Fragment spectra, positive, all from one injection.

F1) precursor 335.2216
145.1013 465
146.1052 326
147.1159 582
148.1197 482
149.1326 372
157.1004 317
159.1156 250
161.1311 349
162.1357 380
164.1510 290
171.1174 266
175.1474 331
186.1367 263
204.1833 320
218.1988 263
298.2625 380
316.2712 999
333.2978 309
Ion formula C20H31O4+; adduct and structure open. Much of the strong signal is not assigned to this ion. Elutes at 4.3 min.

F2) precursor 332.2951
145.1008 688
147.1162 991
149.1316 516 C11H17+ (C11H21NO lost)
157.1010 318 C12H13+ (C10H25NO lost)
159.1165 393 C12H15+ (C10H23NO lost)
161.1319 454 C12H17+ (C10H21NO lost)
163.1477 259 C12H19+ (C10H19NO lost)
171.1158 439 C13H15+ (C9H23NO lost)
175.1481 500 C13H19+ (C9H19NO lost)
177.1638 266 C13H21+ (C9H17NO lost)
185.1324 310
189.1639 324 C14H21+ (C8H17NO lost)
203.1791 463 C15H23+ (C7H15NO lost)
205.1942 254 C15H25+ (C7H13NO lost)
217.1949 404 C16H25+ (C6H13NO lost)
297.2574 300 C22H33+ (H2O + NH3 lost)
315.2688 999
332.2955 289 C22H38NO+ (precursor)
Best ion formula, uncertain: C22H38NO+. (p = 0.81). Elutes at 4.3 min.

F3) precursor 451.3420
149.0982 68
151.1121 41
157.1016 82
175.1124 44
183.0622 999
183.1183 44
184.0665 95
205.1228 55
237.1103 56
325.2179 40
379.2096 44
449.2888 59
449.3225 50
Best ion formula, uncertain: C27H47O5+. A better scan would help confirm this. Elutes at 4.4 min.

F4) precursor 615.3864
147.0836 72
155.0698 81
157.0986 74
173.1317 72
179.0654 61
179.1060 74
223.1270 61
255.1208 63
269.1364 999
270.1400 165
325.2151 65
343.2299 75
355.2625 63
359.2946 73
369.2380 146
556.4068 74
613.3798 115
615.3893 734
By mass alone: 173.1317 C13H17+, 155.0698 C8H11O3+. Formula: undetermined. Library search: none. Elutes at 4.5 min.

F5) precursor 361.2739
145.1012 633
147.1155 252
149.0953 355 C10H13O+
151.1108 999 C10H15O+
153.1271 255 C10H17O+
155.0844 412 C12H11+
157.1008 328 C12H13+
159.1171 221 C12H15+
169.0992 207
171.1163 758 C13H15+ (C10H22O3 lost)
177.1261 250 C12H17O+ (C11H20O2 lost)
179.1419 316 C12H19O+ (C11H18O2 lost)
185.1310 224
187.1482 270 C14H19+ (C9H18O3 lost)
197.1304 253
213.1631 214 C16H21+ (C7H16O3 lost)
215.1435 256 C15H19O+ (C8H18O2 lost)
231.1730 380 C16H23O+ (C7H14O2 lost)
C23H37O3+; most likely C23H36O3 as [M+H]+. No structure assigned. (p = 0.82). Elutes at 4.5 min.

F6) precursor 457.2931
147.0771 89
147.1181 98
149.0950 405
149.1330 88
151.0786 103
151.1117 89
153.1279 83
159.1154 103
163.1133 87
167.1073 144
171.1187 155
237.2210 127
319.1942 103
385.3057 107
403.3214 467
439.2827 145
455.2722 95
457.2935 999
Neutral losses: H2O to 439.2827. By mass alone: 151.1117 C10H15O+. Formula: undetermined. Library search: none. Elutes at 4.5 min.

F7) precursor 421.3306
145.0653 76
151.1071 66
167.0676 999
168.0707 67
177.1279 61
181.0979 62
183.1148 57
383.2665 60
Best ion formula, uncertain: C26H45O4+. This ion alone may not settle the call. Elutes at 4.6 min.

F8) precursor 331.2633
145.1007 170
147.0807 49 C10H11O+ (C12H24O lost)
147.1163 99
149.1321 75 C11H17+ (C11H18O2 lost)
159.1174 218 C12H15+ (C10H20O2 lost)
160.1204 44
161.1322 999 C12H17+ (C10H18O2 lost)
162.1346 58
171.1161 40 C13H15+ (C9H20O2 lost)
173.1329 134 C13H17+ (C9H18O2 lost)
175.1478 83 C13H19+ (C9H16O2 lost)
181.1022 44
187.1457 63
189.1623 49
201.1621 67
203.1779 79
285.2554 101
C22H35O2+; most likely C22H34O2 as [M+H]+. No structure assigned. (p = 0.74). Elutes at 4.7 min.

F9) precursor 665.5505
147.1164 111
149.1320 218 C11H17+
159.1165 104 C12H15+
163.1476 181 C12H19+
171.1163 100 C13H15+
175.1478 99 C13H19+
177.1634 220 C13H21+
191.1789 174 C14H23+
205.1946 152 C15H25+
207.1381 102 C13H19O2+
221.1537 174 C14H21O2+
235.1691 265 C15H23O2+
249.1850 300 C16H25O2+
251.2001 99 C16H27O2+
263.2001 123 C17H27O2+
333.2792 999
334.2820 276
665.5506 323 C44H73O4+ (precursor)
Best ion formula, uncertain: C44H73O4+. (p = 0.78). Elutes at 4.8 min.

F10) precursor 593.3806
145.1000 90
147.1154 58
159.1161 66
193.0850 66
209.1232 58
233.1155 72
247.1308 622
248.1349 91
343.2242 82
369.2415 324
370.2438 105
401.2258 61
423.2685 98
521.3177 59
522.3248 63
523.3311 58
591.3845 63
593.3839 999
By mass alone: 159.1161 C12H15+. Formula: undetermined. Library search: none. Elutes at 4.9 min.

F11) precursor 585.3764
145.0994 341
147.1168 115
149.0951 168 C10H13O+
149.1330 122 C11H17+
151.1118 129 C10H15O+
157.1022 168
159.1162 146 C12H15+
161.1341 114
171.1154 122
239.1245 564 C11H20NaO4+
251.1263 150 C14H19O4+
301.1440 138
329.2495 313
365.2242 116
369.2402 315 C22H34NaO3+
401.2338 200
583.3961 233
585.3765 999 C33H54NaO7+ (precursor)
Best ion formula, uncertain: C33H54NaO7+. (p = 0.55). Elutes at 4.9 min.

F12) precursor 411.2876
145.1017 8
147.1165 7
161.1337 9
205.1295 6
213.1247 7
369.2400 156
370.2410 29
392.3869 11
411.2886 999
Neutral losses: C3H6 to 369.2400. Candidate ion formulas, none certain: C20H44O6P+, score 0.13. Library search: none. Elutes at 5.1 min.

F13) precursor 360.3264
145.1003 430
147.1160 999
149.0952 321 C10H13O+
149.1323 519 C11H17+
154.1230 317 C9H16NO+
156.1376 767 C9H18NO+
157.1004 278 C12H13+
159.1173 299 C12H15+
161.1323 579 C12H17+ (C12H25NO lost)
168.1379 407 C10H18NO+ (C14H24 lost)
170.1526 330 C10H20NO+ (C14H22 lost)
171.1164 304 C13H15+ (C11H27NO lost)
173.1306 304
182.1546 340
196.1708 340
248.2008 398 C16H26NO+ (C8H16 lost)
315.2703 282
360.3266 910 C24H42NO+ (precursor)
Best ion formula, uncertain: C24H42NO+. (p = 0.55). Elutes at 5.2 min.
Possible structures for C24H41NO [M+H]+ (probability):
pachyaximine A, COC1CCC2(C)C(=CCC3C2CCC2(C)C3CCC2C(C)N(C)C)C1: 7%
CC(CCCN)C1CCC2C3CC=C4CC(O)CCC4(C)C3CCC12C: 3%
none of these: 90%

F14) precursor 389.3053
145.1013 999
147.1166 641
149.0964 327 C10H13O+
157.1007 508 C12H13+
159.1169 840 C12H15+
169.1019 269
171.1157 568 C13H15+
173.1308 333
175.1482 361 C13H19+
183.1160 416 C14H15+
185.1329 450 C14H17+
187.1480 298 C14H19+
189.1641 541 C14H21+
201.1625 420 C15H21+ (C10H20O3 lost)
215.1805 436
217.1957 348
231.1741 473 C16H23O+ (C9H18O2 lost)
283.2424 359 C21H31+ (C4H10O3 lost)
Best ion formula, uncertain: C25H41O3+. (p = 0.80). Elutes at 5.2 min.

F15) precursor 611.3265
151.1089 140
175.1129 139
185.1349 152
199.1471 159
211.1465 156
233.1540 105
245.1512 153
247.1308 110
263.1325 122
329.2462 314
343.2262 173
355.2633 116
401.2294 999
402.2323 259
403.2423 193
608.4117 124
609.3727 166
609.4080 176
Formula: undetermined. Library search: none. Elutes at 5.2 min.

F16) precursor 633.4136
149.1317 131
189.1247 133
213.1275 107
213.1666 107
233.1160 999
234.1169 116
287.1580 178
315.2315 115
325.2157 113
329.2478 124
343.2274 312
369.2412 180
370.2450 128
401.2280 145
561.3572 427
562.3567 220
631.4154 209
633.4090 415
By mass alone: 149.1317 C11H17+. Formula: undetermined. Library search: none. Elutes at 5.3 min.

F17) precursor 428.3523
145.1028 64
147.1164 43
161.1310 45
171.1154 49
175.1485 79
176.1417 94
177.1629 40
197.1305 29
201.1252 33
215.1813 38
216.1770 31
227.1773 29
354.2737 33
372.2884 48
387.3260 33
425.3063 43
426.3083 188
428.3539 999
Neutral losses: C4H8 to 372.2884. Formula: undetermined. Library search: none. Elutes at 5.3 min.

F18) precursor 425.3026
149.1329 19 C11H17+
161.1332 29
163.1456 19
171.1163 21 C13H15+
175.1122 32 C12H15O+
175.1473 20 C13H19+
176.1426 24
264.1942 22
425.3035 999 C26H42NaO3+ (precursor)
Best ion formula, uncertain: C26H42NaO3+. (p = 0.69). Elutes at 5.3 min.
Possible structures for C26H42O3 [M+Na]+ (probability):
CCOC(=O)CCC(C)C1CCC2C3CCC4=CC(O)CCC4(C)C3CCC12C: 22%
none of these: 78%

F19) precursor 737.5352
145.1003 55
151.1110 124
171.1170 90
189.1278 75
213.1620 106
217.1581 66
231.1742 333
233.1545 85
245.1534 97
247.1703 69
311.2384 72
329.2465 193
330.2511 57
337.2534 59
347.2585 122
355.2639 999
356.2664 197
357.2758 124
By mass alone: 171.1170 C13H15+, 151.1110 C10H15O+. Formula: undetermined. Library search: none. Elutes at 5.3 min.

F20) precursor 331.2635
145.1006 647
147.1169 601
149.0981 177
155.0835 185
157.1008 212 C12H13+ (C10H22O2 lost)
159.1169 447 C12H15+ (C10H20O2 lost)
161.1308 390
169.1012 175 C13H13+ (C9H22O2 lost)
171.1155 171 C13H15+ (C9H20O2 lost)
173.1306 206
175.1479 466 C13H19+ (C9H16O2 lost)
183.1182 272
185.1339 145
189.1640 355 C14H21+ (C8H14O2 lost)
203.1805 276
215.1802 173
261.1832 250
331.2634 999 C22H35O2+ (precursor)
C22H35O2+; most likely C22H34O2 as [M+H]+. No structure assigned. (p = 0.76). Elutes at 5.4 min.

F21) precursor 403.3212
145.1008 926
147.0804 365 C10H11O+
147.1166 727
149.0961 380 C10H13O+
151.1108 431 C10H15O+
157.1014 476 C12H13+
159.1171 796 C12H15+
161.0959 394 C11H13O+
161.1323 427 C12H17+
171.1175 813
173.1335 460
175.1482 275 C13H19+
185.1343 351
189.1637 667 C14H21+
191.1424 999 C13H19O+
201.1649 354
283.2414 277 C21H31+ (C5H12O3 lost)
329.2463 287 C22H33O2+ (C4H10O lost)
Best ion formula, uncertain: C26H43O3+. (p = 0.55). Elutes at 5.5 min.

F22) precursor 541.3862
145.1012 260
147.1145 118
159.1172 89 C12H15+
163.1118 717 C11H15O+
164.1163 85
173.0959 82 C12H13O+
179.1066 85 C11H15O2+
189.1289 100
191.1071 314 C12H15O2+
193.1195 71 C10H18NaO2+
203.1789 72 C15H23+
207.1379 112 C13H19O2+
209.1206 75
287.1631 117 C18H23O3+
333.2786 76 C22H37O2+
369.2385 314 C22H34NaO3+ (C10H20O2 lost)
539.3703 169
541.3876 999 C32H54NaO5+ (precursor)
Best ion formula, uncertain: C32H54NaO5+. This ion alone may not settle the call. (p = 0.51). Elutes at 5.5 min.

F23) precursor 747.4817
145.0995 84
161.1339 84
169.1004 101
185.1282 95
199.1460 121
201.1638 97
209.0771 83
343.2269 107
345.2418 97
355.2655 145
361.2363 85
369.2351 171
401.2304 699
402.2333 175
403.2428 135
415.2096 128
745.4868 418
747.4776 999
Best ion formula, uncertain: C44H68NaO8+. Elutes at 5.5 min.

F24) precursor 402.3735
145.1012 665
147.1168 658
149.1325 331 C11H17+
156.1378 999 C9H18NO+
157.1011 226 C12H13+
159.1174 277 C12H15+
161.1324 406 C12H17+
163.1454 220
170.1537 725 C10H20NO+
171.1157 331 C13H15+
173.1305 216
175.1480 293 C13H19+
177.1633 283 C13H21+
184.1682 493 C11H22NO+
198.1868 300
231.2100 223 C17H27+ (C10H21NO lost)
315.2688 274
402.3722 479 C27H48NO+ (precursor)
Tentatively N-pentyldocosa-7,10,13,16-tetraenamide, CCCCCC=CCC=CCC=CCC=CCCCCCC(=O)NCCCCC or a related isomer (C27H47NO, [M+H]+). (p = 0.59). Elutes at 5.6 min.
Possible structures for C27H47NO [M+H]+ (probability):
N-pentyldocosa-7,10,13,16-tetraenamide, CCCCCC=CCC=CCC=CCC=CCCCCCC(=O)NCCCCC: 59%
none of these: 41%

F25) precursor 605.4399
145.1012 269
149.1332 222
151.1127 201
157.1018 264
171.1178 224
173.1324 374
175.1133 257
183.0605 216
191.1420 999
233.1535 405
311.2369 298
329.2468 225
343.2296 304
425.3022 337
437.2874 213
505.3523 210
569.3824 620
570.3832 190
By mass alone: 173.1324 C13H17+. Formula: undetermined. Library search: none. Elutes at 5.7 min.

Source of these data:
MS platform: maXis
Material: synthetic acyl ester mixture with fatty acid C22:4
Method: LC-MS/MS, maXis Q-ToF, positive mode
Run type: standard
Title: Synthetic mixtures of acyl esters
MassIVE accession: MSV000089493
